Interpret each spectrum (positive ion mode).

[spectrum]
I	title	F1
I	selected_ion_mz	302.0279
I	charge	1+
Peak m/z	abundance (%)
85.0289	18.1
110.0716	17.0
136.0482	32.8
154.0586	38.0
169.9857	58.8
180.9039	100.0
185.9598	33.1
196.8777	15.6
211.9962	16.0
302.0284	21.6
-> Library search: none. No formula scored well. Mass differences fit C5H8O4 to 169.9857. By mass alone: 110.0716 C5H8N3+, 85.0289 C4H5O2+. Often a marker: 110.0716 (histidine immonium); isomers are possible. tR 0.3 min.

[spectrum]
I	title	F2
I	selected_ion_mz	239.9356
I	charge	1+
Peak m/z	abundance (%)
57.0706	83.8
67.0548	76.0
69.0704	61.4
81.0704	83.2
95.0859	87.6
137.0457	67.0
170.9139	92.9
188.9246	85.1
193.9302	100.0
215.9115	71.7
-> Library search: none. No formula scored well. Mass differences fit CH2O2 to 193.9302. tR 1.1 min.

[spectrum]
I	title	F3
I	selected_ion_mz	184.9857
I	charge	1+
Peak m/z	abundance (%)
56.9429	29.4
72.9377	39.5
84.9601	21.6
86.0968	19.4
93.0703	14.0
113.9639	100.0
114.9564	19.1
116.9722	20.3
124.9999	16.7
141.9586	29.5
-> Reads as inorganic or metal-containing ion. tR 1.6 min.

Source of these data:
Sample origin: Mus musculus
MS platform: Q Exactive
Preparation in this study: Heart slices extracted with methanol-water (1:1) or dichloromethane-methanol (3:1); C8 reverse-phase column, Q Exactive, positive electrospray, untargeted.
Extract: methanol-water (1:1)
Treatment: carnitine
Method: C8 column, positive mode, Q Exactive
Material: heart slices
Latitude and longitude as deposited: 35.19 N, 97.44 W
Title: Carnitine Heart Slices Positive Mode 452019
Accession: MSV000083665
